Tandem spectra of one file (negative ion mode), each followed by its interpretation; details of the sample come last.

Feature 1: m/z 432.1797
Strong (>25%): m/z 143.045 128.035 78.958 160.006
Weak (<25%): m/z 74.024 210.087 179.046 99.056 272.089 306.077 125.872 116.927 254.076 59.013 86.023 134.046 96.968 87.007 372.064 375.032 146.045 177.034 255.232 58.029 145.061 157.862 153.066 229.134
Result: Tentatively CCCCCC(CC=O)SCC(NC(=O)CCC(N)C(=O)O)C(=O)NCC(=O)O or a related isomer (C18H31N3O7S, [M-H]-). Class: Carboxylic acids and derivatives.
Peak formulas, by exact mass: 306.077 = C15H16NO4S- | 272.089 = C7H18N3O6S- | 254.076 = C10H12N3O5- | 210.087 = C9H12N3O3- | 179.046 = C8H7N2O3- | 160.006 = C5H6NO3S- | 153.066 = C7H9N2O2- | 146.045 = C5H8NO4- | 145.061 = C5H9N2O3- | 143.045 = C5H7N2O3- | 134.046 = C4H8NO4- | 128.035 = C5H6NO3- | 99.056 = C4H7N2O- | 87.007 = C3H3O3- | 86.023 = C3H4NO2- | 74.024 = C2H4NO2- | 59.013 = C2H3O2- | 58.029 = C2H4NO-
Candidates for C18H31N3O7S [M-H]-, with the chance of each: CCCCCC(CC=O)SCC(NC(=O)CCC(N)C(=O)O)C(=O)NCC(=O)O 26% | something else 74%

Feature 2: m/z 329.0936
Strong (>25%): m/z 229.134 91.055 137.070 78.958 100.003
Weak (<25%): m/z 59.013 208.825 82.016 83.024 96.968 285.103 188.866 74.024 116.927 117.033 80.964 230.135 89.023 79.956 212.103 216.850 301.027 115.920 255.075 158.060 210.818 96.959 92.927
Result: Best ion formula, uncertain: C15H18N2NaO3S-. Another ion of the same compound would help confirm this.

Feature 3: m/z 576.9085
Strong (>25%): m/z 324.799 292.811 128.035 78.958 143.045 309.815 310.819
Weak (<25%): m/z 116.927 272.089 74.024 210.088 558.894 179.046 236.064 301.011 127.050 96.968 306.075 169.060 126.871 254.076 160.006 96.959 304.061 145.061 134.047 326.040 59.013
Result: Reads as inorganic or metal-containing ion. A better scan would help confirm this.

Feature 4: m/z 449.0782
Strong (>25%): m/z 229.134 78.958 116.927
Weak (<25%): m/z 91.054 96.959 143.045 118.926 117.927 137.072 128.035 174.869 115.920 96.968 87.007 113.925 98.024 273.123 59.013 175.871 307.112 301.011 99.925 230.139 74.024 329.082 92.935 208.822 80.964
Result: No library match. No formula scored well. Small ions: 143.045 C5H7N2O3-, 137.072 C7H9N2O-, 128.035 C5H6NO3-, 98.024 C4H4NO2-, 91.054 C7H7-, 87.007 C3H3O3-, 74.024 C2H4NO2-, 59.013 C2H3O2-.

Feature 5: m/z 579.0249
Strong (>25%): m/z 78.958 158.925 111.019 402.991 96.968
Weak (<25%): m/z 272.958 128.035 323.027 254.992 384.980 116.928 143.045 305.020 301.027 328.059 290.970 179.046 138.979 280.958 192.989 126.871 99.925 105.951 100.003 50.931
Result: [M-H]- of C15H22N2O18P2; probably Uridine 5'-diphosphoglucuronic acid, O=C(O)C1OC(OP(=O)(O)OP(=O)(O)OCC2OC(n3ccc(=O)[nH]c3=O)C(O)C2O)C(O)C(O)C1O or a near isomer. Class: Pyrimidine nucleotides.
Peak formulas, by exact mass: 402.991 = C9H13N2O12P2- | 384.980 = C10H10O14P- | 305.020 = C14H10O6P- | 143.045 = C5H7N2O3- | 138.979 = C2H4O5P- | 128.035 = C5H6NO3- | 111.019 = C4H3N2O2- | 96.968 = H2O4P- | 78.958 = O3P-
Candidates for C15H22N2O18P2 [M-H]-, with the chance of each: Uridine 5'-diphosphoglucuronic acid, O=C(O)C1OC(OP(=O)(O)OP(=O)(O)OCC2OC(n3ccc(=O)[nH]c3=O)C(O)C2O)C(O)C(O)C1O 87% | something else 13%

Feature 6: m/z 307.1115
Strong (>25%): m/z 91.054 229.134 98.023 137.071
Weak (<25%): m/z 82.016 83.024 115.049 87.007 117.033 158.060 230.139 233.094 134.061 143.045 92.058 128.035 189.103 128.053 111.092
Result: Tentatively benzylpenilloic acid, CC1(C)SC(CNC(=O)Cc2ccccc2)NC1C(=O)O (C15H20N2O3S, [M-H]-). Class: Carboxylic acids and derivatives.
Peak formulas, by exact mass: 229.134 = C14H17N2O- (CH2O2S lost) | 158.060 = C10H8NO- | 143.045 = C5H7N2O3- | 137.071 = C7H9N2O- | 134.061 = C8H8NO- | 117.033 = C8H5O- | 115.049 = C4H7N2O2- | 98.023 = C4H4NO2- | 91.054 = C7H7- | 87.007 = C3H3O3- | 83.024 = C3H3N2O- | 82.016 = C3H2N2O-•
Candidates for C15H20N2O3S [M-H]-, with the chance of each: benzylpenilloic acid, CC1(C)SC(CNC(=O)Cc2ccccc2)NC1C(=O)O 63% | CC1(C)CNC(C(NC(=O)Cc2ccccc2)C(=O)O)S1 3% | something else 34%

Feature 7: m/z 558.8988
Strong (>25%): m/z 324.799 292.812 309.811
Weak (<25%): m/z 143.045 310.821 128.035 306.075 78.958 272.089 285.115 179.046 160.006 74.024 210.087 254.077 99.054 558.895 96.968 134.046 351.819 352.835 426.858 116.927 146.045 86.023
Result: Reads as inorganic or metal-containing ion.

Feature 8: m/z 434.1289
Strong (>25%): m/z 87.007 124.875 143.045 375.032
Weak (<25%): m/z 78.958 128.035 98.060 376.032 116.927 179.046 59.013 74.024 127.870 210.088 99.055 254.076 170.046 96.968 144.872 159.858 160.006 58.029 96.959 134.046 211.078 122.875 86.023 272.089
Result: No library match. No formula scored well. Small ions: 143.045 C5H7N2O3-, 128.035 C5H6NO3-, 99.055 C4H7N2O-, 87.007 C3H3O3-, 74.024 C2H4NO2-, 59.013 C2H3O2-.

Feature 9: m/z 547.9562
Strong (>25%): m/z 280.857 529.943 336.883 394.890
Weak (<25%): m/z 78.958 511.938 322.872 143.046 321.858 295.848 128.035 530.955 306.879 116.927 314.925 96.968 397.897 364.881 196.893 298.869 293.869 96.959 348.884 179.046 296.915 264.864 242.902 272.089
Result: Reads as inorganic or metal-containing ion.

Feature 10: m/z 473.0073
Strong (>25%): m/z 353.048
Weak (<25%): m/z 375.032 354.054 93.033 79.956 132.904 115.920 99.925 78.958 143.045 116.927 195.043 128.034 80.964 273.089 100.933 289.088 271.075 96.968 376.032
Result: Reads as inorganic or metal-containing ion. A better scan would help confirm this.

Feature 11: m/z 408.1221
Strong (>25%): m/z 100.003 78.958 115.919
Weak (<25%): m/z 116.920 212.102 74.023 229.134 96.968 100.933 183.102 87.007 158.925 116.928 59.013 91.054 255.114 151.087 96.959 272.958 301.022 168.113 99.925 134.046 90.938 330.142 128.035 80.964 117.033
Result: Ion C18H22N3O6S-, likely [M-H]- of C18H23N3O6S; structure open.

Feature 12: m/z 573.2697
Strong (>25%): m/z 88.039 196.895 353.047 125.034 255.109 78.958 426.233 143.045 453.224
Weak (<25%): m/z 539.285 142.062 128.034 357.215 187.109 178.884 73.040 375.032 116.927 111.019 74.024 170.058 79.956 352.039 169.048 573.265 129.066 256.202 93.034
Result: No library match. No formula scored well. Small ions: 143.045 C5H7N2O3-, 129.066 C5H9N2O2-, 128.034 C5H6NO3-, 111.019 C4H3N2O2-, 93.034 C6H5O-, 88.039 C3H6NO2-, 74.024 C2H4NO2-, 73.040 C2H5N2O-.

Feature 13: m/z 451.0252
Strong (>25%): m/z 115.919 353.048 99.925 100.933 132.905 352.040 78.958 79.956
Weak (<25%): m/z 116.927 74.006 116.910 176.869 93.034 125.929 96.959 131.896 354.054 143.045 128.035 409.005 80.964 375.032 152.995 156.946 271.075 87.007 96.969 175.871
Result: Reads as inorganic or metal-containing ion. A better scan would help confirm this.

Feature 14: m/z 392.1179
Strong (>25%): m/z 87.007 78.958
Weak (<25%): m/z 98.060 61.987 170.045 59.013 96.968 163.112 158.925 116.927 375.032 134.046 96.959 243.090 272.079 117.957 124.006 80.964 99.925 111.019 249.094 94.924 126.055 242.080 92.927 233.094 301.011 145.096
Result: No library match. No formula scored well. Small ions: 163.112 C11H15O-, 59.013 C2H3O2-.

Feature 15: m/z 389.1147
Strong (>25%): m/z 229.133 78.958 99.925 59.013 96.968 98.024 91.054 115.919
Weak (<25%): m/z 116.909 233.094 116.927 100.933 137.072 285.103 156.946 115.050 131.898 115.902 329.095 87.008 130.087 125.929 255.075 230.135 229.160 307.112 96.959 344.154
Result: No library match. No formula scored well. Small ions: 137.072 C7H9N2O-, 130.087 C6H12NO2-, 98.024 C4H4NO2-, 91.054 C7H7-, 87.008 C3H3O3-.

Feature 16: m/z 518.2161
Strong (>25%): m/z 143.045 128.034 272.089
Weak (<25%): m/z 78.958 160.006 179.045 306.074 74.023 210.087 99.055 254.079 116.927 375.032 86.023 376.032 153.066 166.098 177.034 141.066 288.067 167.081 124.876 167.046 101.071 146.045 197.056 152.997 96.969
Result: Ion C22H36N3O9S-, likely [M-H]- of C22H37N3O9S; structure open. Class: Carboxylic acids and derivatives.
Peak formulas, by exact mass: 306.074 = C10H16N3O6S- | 272.089 = C12H16O7-• | 254.079 = C7H16N3O5S- | 210.087 = C9H12N3O3- | 197.056 = C8H9N2O4- | 179.045 = C8H7N2O3- | 167.081 = C8H11N2O2- | 166.098 = C8H12N3O- | 160.006 = C5H6NO3S- | 153.066 = C7H9N2O2- | 152.997 = C2H5N2O4S- | 146.045 = C5H8NO4- | 143.045 = C5H7N2O3- | 141.066 = C6H9N2O2- | 128.034 = C5H6NO3- | 101.071 = C4H9N2O- | 99.055 = C4H7N2O- | 86.023 = C3H4NO2- | 74.023 = C2H4NO2-

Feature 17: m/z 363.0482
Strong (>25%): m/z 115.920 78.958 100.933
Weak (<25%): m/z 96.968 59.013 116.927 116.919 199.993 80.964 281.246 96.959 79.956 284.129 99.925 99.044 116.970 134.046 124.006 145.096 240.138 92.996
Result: Reads as inorganic or metal-containing ion.

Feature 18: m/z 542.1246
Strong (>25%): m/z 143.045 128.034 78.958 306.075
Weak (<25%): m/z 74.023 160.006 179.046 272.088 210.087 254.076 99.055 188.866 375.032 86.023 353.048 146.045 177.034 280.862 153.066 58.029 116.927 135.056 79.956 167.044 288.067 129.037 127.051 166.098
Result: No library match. No formula scored well. Small ions: 153.066 C7H9N2O2-, 146.045 C5H8NO4-, 143.045 C5H7N2O3-, 128.034 C5H6NO3-, 99.055 C4H7N2O-, 86.023 C3H4NO2-.

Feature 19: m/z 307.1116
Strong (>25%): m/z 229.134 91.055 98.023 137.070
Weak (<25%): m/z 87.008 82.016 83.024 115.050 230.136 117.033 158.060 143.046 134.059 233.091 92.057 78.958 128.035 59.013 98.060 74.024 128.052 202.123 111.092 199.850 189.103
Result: The ion is C15H19N2O3S-. Class: Carboxylic acids and derivatives.
Peak formulas, by exact mass: 233.091 = C12H13N2O3- (C3H6S lost) | 158.060 = C10H8NO- | 143.046 = C5H7N2O3- | 117.033 = C8H5O- | 115.050 = C4H7N2O2- | 98.023 = C4H4NO2- | 91.055 = C7H7- | 87.008 = C3H3O3- | 83.024 = C3H3N2O- | 82.016 = C3H2N2O-•

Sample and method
Study organism: Rattus norvegicus
Acquired on: Thermo Q Exactive HF-X Orbitrap
Method: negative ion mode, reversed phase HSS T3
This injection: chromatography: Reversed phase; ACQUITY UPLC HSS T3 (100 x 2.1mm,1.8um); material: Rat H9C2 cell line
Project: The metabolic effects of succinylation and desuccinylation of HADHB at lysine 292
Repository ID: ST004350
